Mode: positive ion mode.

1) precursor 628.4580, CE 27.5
628.458,1000 "C38H62NO6+ precursor"
348.218,102 "C20H30NO4+"
292.191,747 "C17H26NO3+"
230.154,239 "C15H20NO+"
163.099,38
162.092,144 "C10H12NO+"
118.066,137 "C8H8N+"
91.055,38 "C7H7+"
81.071,37 "C6H9+"
67.055,36 "C5H7+"
Annotation: Ion formula probably C38H62NO6+.

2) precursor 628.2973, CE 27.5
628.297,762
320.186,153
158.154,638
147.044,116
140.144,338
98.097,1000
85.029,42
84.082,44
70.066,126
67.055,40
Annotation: Ranked ion formulas (unconfirmed): C30H46NO13+ (85% of fragment height). If C30H46NO13+: assigned ions: 320.186 C18H26NO4+, 158.154 C9H20NO+, 147.044 C9H7O2+, 85.029 C4H5O2+, 67.055 C5H7+.

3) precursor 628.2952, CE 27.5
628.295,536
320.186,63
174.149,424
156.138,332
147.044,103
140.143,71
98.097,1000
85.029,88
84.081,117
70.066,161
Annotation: Ranked ion formulas (unconfirmed): C30H46NO13+ (79% of fragment height). Low-mass fragments fit 174.149 C9H20NO2+, 156.138 C9H18NO+, 140.143 C9H18N+, 98.097 C6H12N+, 85.029 C4H5O2+, 84.081 C5H10N+.

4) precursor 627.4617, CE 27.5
337.274,984 "C21H37O3+"
145.101,797 "C11H13+"
143.086,817 "C11H11+"
131.086,765 "C10H11+"
105.070,739 "C8H9+"
95.086,655 "C7H11+"
91.055,847 "C7H7+"
81.071,1000 "C6H9+"
79.055,631 "C6H7+"
67.055,910 "C5H7+"
Annotation: Ion formula probably C39H63O6+.

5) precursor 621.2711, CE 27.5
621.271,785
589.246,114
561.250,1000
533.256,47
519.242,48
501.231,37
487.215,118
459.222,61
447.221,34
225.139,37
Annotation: Ranked ion formulas (unconfirmed): C36H37N4O6+ (96% of fragment height). Neutral losses: CH4O to 589.246.

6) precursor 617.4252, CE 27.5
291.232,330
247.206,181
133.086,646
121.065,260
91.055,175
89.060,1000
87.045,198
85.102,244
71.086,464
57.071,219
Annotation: Low-mass fragments fit 133.086 C6H13O3+, 121.065 C8H9O+, 91.055 C7H7+, 89.060 C4H9O2+, 87.045 C4H7O2+, 85.102 C6H13+. Possible markers: 133.086 (polyethylene glycol unit), 91.055 (benzyl or tropylium), 89.060 (polyethylene glycol unit).

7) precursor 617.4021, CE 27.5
617.402,1000 "C34H58NaO8+ precursor"
339.179,34 "C16H28NaO6+"
283.152,123 "C13H24NaO5+"
105.070,25 "C8H9+"
95.086,32 "C7H11+"
93.070,31 "C7H9+"
81.071,60 "C6H9+"
79.055,26 "C6H7+"
69.071,25 "C5H9+"
67.055,47 "C5H7+"
Annotation: Likely formula C34H58O8 ([M+Na]+, ion C34H58NaO8+).

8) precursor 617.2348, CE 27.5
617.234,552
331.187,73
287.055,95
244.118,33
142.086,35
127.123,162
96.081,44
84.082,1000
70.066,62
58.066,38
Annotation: Ranked ion formulas (unconfirmed): C30H37N2O12+ (88% of fragment height). Low-mass fragments fit 127.123 C7H15N2+, 84.082 C5H10N+. Possible markers: 84.082 (lysine or pipecolate immonium).

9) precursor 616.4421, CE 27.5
337.274,757 "C21H37O3+"
229.143,437 "C12H21O4+"
109.102,509 "C8H13+"
97.102,255 "C7H13+"
95.086,463 "C7H11+"
81.071,649 "C6H9+"
79.055,307 "C6H7+"
69.071,255 "C5H9+"
67.055,1000 "C5H7+"
55.055,395 "C4H7+"
Annotation: Likely formula C33H58O9 ([M+NH4]+, ion C33H62NO9+).

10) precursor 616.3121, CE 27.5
616.312,715 "C33H46NO10+ precursor"
297.112,50 "C18H17O4+"
279.101,71
158.154,194 "C9H20NO+"
147.044,1000 "C9H7O2+"
140.143,139 "C9H18N+"
119.049,345 "C8H7O+"
98.097,464 "C6H12N+"
91.055,147 "C7H7+"
70.066,89 "C4H8N+"
Annotation: Ion formula probably C33H46NO10+.

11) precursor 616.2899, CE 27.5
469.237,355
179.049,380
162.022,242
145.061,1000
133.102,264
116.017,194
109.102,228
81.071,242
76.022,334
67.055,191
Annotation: Low-mass fragments fit 145.061 C5H9N2O3+, 133.102 C10H13+, 109.102 C8H13+, 81.071 C6H9+.

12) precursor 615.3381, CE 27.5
227.164,1000 "C13H23O3+"
227.131,138
209.154,312 "C13H21O2+"
191.143,261 "C13H19O+"
163.112,147 "C11H15O+"
121.102,179 "C9H13+"
107.086,372 "C8H11+"
95.086,146 "C7H11+"
93.071,211 "C7H9+"
81.071,192 "C6H9+"
Annotation: Ion formula probably C31H51O12+.

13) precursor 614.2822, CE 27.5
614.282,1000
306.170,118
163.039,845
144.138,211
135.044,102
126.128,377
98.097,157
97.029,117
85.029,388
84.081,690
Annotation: Ranked ion formulas (unconfirmed): C29H44NO13+ (82% of fragment height). Low-mass fragments fit 144.138 C8H18NO+, 126.128 C8H16N+, 98.097 C6H12N+, 97.029 C5H5O2+, 85.029 C4H5O2+, 84.081 C5H10N+. Possible markers: 84.081 (lysine or pipecolate immonium).

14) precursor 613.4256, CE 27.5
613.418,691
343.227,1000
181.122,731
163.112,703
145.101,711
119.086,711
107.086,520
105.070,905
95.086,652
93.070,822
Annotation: Low-mass fragments fit 163.112 C11H15O+, 145.101 C11H13+, 119.086 C9H11+, 107.086 C8H11+, 105.070 C8H9+, 95.086 C7H11+, 93.070 C7H9+.

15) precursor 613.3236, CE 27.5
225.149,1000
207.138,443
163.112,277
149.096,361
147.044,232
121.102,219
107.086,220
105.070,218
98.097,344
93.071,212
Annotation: Ranked ion formulas (unconfirmed): C32H45N4O8+ (100% of fragment height). Low-mass fragments fit 163.112 C11H15O+, 149.096 C10H13O+, 121.102 C9H13+, 107.086 C8H11+, 105.070 C8H9+, 98.097 C6H12N+, 93.071 C7H9+.

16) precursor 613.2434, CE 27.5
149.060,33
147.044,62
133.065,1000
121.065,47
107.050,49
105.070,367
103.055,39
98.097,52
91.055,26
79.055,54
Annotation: Low-mass fragments fit 105.070 C8H9+, 98.097 C6H12N+, 79.055 C6H7+.

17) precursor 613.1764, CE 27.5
511.123,96
457.114,153
441.103,100 "C19H21O12+"
339.074,106
261.039,121 "C13H9O6+"
231.029,100 "C12H7O5+"
219.029,90 "C11H7O5+"
207.029,89 "C10H7O5+"
163.039,200 "C9H7O3+"
121.029,1000 "C7H5O2+"
Annotation: [M+H]+ of C27H32O16; a weak lead is O=C(CC(=O)c1c(O)c(C2OC(CO)C(O)C(O)C2O)c(O)c(C2OC(CO)C(O)C(O)C2O)c1O)c1ccc(O)cc1 or something close to it.
Candidates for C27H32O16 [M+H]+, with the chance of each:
  O=C(CC(=O)c1c(O)c(C2OC(CO)C(O)C(O)C2O)c(O)c(C2OC(CO)C(O)C(O)C2O)c1O)c1ccc(O)cc1: 0.38
  O=C1CC(O)(c2ccc(O)cc2)Oc2c1c(O)c(C1OC(CO)C(O)C(O)C1O)c(O)c2C1OC(CO)C(O)C(O)C1O: 0.13
  not listed: 0.49

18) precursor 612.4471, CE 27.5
335.258,873 "C21H35O3+"
267.159,992 "C15H23O4+"
105.070,583 "C8H9+"
95.086,692 "C7H11+"
93.070,647 "C7H9+"
91.055,589 "C7H7+"
81.071,1000 "C6H9+"
81.034,837 "C5H5O+"
79.055,693 "C6H7+"
67.055,924 "C5H7+"
Annotation: Likely formula C34H58O8 ([M+NH4]+, ion C34H62NO8+).

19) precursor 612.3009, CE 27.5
612.301,998 "C30H46NO12+ precursor"
304.191,64 "C18H26NO3+"
158.154,63 "C9H20NO+"
147.044,814 "C9H7O2+"
140.143,318 "C9H18N+"
119.049,134 "C8H7O+"
98.097,1000 "C6H12N+"
91.055,53 "C7H7+"
85.029,86 "C4H5O2+"
70.066,95 "C4H8N+"
Annotation: Ion formula probably C30H46NO12+.

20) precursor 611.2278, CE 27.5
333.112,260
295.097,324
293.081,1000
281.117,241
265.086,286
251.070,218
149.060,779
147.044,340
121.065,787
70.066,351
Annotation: Low-mass fragments fit 121.065 C8H9O+.

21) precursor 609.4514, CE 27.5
609.452,880 "C39H61O5+ precursor"
275.201,537 "C18H27O2+"
219.175,1000 "C15H23O+"
105.070,439 "C8H9+"
95.086,331 "C7H11+"
93.071,551 "C7H9+"
91.055,592 "C7H7+"
81.071,590 "C6H9+"
79.055,509 "C6H7+"
67.055,529 "C5H7+"
Annotation: Ion formula probably C39H61O5+.

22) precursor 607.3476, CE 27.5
607.348,1000 "C33H51O10+ precursor"
107.086,251 "C8H11+"
105.070,189 "C8H9+"
95.086,205 "C7H11+"
93.071,454 "C7H9+"
91.055,315 "C7H7+"
81.071,636 "C6H9+"
81.034,540 "C5H5O+"
79.055,355 "C6H7+"
67.055,494 "C5H7+"
Annotation: Ion formula probably C33H51O10+.

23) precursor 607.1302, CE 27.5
317.066,1000 "C16H13O7+"
302.043,110 "C15H10O7+•"
187.060,83 "C8H11O5+"
127.039,507 "C6H7O3+"
109.029,200 "C6H5O2+"
97.029,236 "C5H5O2+"
85.029,133 "C4H5O2+"
81.034,241 "C5H5O+"
70.066,64
69.034,164 "C4H5O+"
Annotation: Ion formula probably C27H27O16+.

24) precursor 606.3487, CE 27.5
305.247,1000
287.237,88 "C20H31O+"
137.133,238 "C10H17+"
123.117,192 "C9H15+"
121.101,101 "C9H13+"
109.102,144 "C8H13+"
107.086,97 "C8H11+"
95.086,244 "C7H11+"
81.071,292 "C6H9+"
69.071,263 "C5H9+"
Annotation: Likely formula C29H48O12 ([M+NH4]+, ion C29H52NO12+).

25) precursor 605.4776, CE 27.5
587.467,1000 "C37H63O5+ (H2O lost)"
311.257,523
277.217,284 "C18H29O2+"
179.143,419 "C12H19O+"
93.070,253 "C7H9+"
81.071,253 "C6H9+"
79.055,261 "C6H7+"
69.071,262 "C5H9+"
67.055,256 "C5H7+"
55.055,291 "C4H7+"
Annotation: Likely formula C37H64O6 ([M+H]+, ion C37H65O6+).

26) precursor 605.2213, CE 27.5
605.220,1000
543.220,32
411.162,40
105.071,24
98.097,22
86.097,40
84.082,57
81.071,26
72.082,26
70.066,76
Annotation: Low-mass fragments fit 105.071 C8H9+, 98.097 C6H12N+, 86.097 C5H12N+, 84.082 C5H10N+, 81.071 C6H9+, 72.082 C4H10N+. Possible markers: 86.097 (leucine or isoleucine immonium), 84.082 (lysine or pipecolate immonium).

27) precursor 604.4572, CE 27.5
604.458,1000 "C36H62NO6+ precursor"
348.217,91
292.191,694 "C17H26NO3+"
230.154,236 "C15H20NO+"
202.160,38 "C14H20N+"
163.100,38
162.091,117 "C10H12NO+"
118.065,126 "C8H8N+"
92.050,37 "C6H6N+"
91.055,16
Annotation: Ion formula probably C36H62NO6+.

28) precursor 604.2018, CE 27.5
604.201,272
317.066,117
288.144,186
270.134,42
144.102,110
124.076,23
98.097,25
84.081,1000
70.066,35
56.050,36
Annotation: Ranked ion formulas (unconfirmed): C29H34NO13+ (84% of fragment height). If C29H34NO13+: fragment formulas: 317.066 C16H13O7+, 288.144 C13H22NO6+, 270.134 C13H20NO5+.

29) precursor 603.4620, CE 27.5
313.274,912
273.185,635 "C18H25O2+"
145.101,1000 "C11H13+"
143.086,958 "C11H11+"
131.086,854 "C10H11+"
105.070,532 "C8H9+"
95.086,459 "C7H11+"
91.055,630 "C7H7+"
81.071,493 "C6H9+"
67.055,428 "C5H7+"
Annotation: Likely formula C37H66O8 ([M+H-2H2O]+, ion C37H63O6+).

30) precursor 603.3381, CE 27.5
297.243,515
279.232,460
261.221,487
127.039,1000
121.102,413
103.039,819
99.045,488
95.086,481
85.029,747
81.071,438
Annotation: Neutral losses: C12H20O10 to 279.232. Low-mass fragments fit 127.039 C6H7O3+, 121.102 C9H13+, 103.039 C4H7O3+, 99.045 C5H7O2+, 95.086 C7H11+, 85.029 C4H5O2+, 81.071 C6H9+.

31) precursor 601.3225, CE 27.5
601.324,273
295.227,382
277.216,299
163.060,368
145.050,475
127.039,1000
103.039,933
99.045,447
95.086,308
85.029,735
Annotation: Neutral losses: C12H20O10 to 277.216. Low-mass fragments fit 127.039 C6H7O3+, 103.039 C4H7O3+, 99.045 C5H7O2+, 95.086 C7H11+, 85.029 C4H5O2+.

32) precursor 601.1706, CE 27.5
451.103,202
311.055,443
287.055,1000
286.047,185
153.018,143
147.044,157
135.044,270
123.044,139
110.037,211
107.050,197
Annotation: Low-mass fragments fit 123.044 C7H7O2+, 107.050 C7H7O+.

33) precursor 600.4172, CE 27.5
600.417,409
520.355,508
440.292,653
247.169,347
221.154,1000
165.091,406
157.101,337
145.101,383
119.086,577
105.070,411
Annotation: Low-mass fragments fit 157.101 C12H13+, 145.101 C11H13+, 119.086 C9H11+, 105.070 C8H9+.

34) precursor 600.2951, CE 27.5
600.295,130 "C28H46N3O9S+ precursor"
308.091,346 "C10H18N3O6S+"
293.211,184 "C18H29O3+"
275.201,308 "C18H27O2+"
179.049,1000 "C5H11N2O3S+"
162.022,430 "C5H8NO3S+"
116.017,234 "C4H6NOS+"
84.045,150 "C4H6NO+"
76.022,770 "C2H6NS+"
58.996,160 "C2H3S+"
Annotation: Ion formula probably C28H46N3O9S+. Class: Carboxylic acids and derivatives.

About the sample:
Species named by the depositors: Sedum alfredii
Instrument: Q Exactive
Study: Reference metabolome of Sedum alfredii, several tissues, redundant spectra removed
